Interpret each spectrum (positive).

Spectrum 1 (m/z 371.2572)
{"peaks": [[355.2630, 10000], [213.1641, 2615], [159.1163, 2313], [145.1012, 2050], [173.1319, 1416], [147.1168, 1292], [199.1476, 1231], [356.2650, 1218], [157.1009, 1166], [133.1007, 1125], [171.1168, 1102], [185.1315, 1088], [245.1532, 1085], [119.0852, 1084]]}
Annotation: Composition C24H35O3+; not identified further. Class: Steroids and steroid derivatives. RT = 4.5 min.
Peaks:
- 245.1532 = C16H21O2+
- 213.1641 = C16H21+
- 199.1476 = C15H19+
- 185.1315 = C14H17+
- 173.1319 = C13H17+
- 171.1168 = C13H15+
- 159.1163 = C12H15+
- 157.1009 = C12H13+
- 147.1168 = C11H15+
- 145.1012 = C11H13+
- 133.1007 = C10H13+
- 119.0852 = C9H11+

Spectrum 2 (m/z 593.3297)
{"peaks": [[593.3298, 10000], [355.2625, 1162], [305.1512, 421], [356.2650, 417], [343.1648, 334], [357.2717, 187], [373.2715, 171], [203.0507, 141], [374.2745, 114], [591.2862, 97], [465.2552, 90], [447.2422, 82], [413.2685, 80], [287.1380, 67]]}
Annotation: Tentatively CC(CCC(=O)O)C1CCC2C3C(O)CC4CC(OC5OC(CO)C(O)C(O)C5O)CCC4(C)C3CC(O)C12C or a related isomer (C30H50O10, [M+Na]+). Class: Steroids and steroid derivatives. Another ion of the same compound would help confirm this. RT = 4.7 min.
Peaks:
- 593.3298 = C30H50NaO10+ (precursor)
- 355.2625 = C24H35O2+

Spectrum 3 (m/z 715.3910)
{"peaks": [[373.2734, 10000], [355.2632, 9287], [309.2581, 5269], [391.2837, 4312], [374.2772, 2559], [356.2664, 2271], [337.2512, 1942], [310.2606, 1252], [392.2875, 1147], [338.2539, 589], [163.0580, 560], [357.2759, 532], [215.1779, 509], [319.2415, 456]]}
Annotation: Ion C36H59O14+, likely [M+H]+ of C36H58O14; structure open. Class: Steroids and steroid derivatives. RT = 4.7 min.
Chance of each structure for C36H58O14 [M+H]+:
- CC(CCC(=O)OC1OC(CO)C(O)C(O)C1O)C1CCC2C3CCC4CC(OC5OC(CO)C(O)C(O)C5O)CCC4(C)C3CC(=O)C12C (in silico), p=0.11
- CC(CCC(=O)O)C1CCC2C3CCC4CC(OC5OC(CO)C(OC6OC(CO)C(O)C(O)C6O)C(O)C5O)CCC4(C)C3CC(=O)C12C (in silico), p=0.09
- other, p=0.80
Peaks:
- 391.2837 = C24H39O4+
- 373.2734 = C24H37O3+
- 355.2632 = C24H35O2+
- 337.2512 = C24H33O+
- 319.2415 = C24H31+
- 309.2581 = C23H33+
- 215.1779 = C16H23+

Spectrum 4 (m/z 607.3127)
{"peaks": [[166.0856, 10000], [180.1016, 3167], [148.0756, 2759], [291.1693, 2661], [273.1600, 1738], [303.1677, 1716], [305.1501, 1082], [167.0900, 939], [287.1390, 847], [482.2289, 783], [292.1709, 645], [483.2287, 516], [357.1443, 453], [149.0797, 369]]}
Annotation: Ion C33H43N4O7+, likely [M+H]+ of C33H42N4O7; structure open. Class: Tetrapyrroles and derivatives. RT = 4.7 min.
Peaks:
- 483.2287 = C30H31N2O4+
- 357.1443 = C19H21N2O5+
- 305.1501 = C16H21N2O4+
- 291.1693 = C16H23N2O3+
- 287.1390 = C16H19N2O3+
- 273.1600 = C16H21N2O2+
- 180.1016 = C10H14NO2+
- 166.0856 = C9H12NO2+
- 148.0756 = C9H10NO+

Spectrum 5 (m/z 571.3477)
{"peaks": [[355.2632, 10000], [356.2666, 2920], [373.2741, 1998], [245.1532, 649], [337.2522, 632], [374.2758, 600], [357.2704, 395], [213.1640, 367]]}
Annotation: Composition C30H51O10+; not identified further. Much of the strong signal is not assigned to this ion. RT = 4.7 min

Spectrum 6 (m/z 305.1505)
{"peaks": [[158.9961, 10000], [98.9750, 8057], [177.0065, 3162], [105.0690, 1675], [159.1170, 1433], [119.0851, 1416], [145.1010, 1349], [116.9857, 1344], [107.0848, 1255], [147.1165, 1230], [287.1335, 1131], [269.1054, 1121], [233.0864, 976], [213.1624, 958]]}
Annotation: Best ion formula, uncertain: C16H21N2O4+. Possibly formed in the source. Much of the strong signal is not assigned to this ion. RT = 4.7 min

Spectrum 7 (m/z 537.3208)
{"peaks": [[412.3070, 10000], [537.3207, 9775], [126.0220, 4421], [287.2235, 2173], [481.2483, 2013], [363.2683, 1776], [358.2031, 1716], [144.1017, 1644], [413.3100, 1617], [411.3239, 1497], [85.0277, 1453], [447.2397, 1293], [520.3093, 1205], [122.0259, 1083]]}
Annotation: Best ion formula, uncertain: C25H49N2O8S+. A better scan would help confirm this. RT = 4.6 min

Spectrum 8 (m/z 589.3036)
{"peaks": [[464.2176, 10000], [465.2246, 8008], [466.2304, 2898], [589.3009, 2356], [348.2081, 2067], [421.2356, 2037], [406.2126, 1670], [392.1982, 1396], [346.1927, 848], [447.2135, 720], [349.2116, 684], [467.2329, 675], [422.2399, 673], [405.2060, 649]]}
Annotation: Ion C33H41N4O6+, likely [M+H]+ of C33H40N4O6; structure open. Class: Tetrapyrroles and derivatives. RT = 4.6 min.
Chance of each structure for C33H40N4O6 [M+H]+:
- CC=C1C(=CC2=NC(=Cc3[nH]c(CC4NC(=O)C(CC)=C4C)c(C)c3CCC(=O)O)C(CCC(=O)O)=C2C)NC(=O)C1C (in silico), p=0.13
- other, p=0.87
Peaks:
- 589.3009 = C33H41N4O6+ (precursor)
- 464.2176 = C26H30N3O5+
- 406.2126 = C24H28N3O3+
- 405.2060 = C26H29O4+
- 348.2081 = C24H28O2+•

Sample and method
Organism or sample type: Acinonyx jubatus
Instrument: maXis
Preparation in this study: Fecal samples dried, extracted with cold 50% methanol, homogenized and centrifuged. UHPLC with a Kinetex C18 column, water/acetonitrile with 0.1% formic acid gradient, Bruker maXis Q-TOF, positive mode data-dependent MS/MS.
Material: feces
Method: C18 UHPLC, maXis Q-TOF, positive mode
Extract: 50% methanol
Treatment: beef-only diet
Study: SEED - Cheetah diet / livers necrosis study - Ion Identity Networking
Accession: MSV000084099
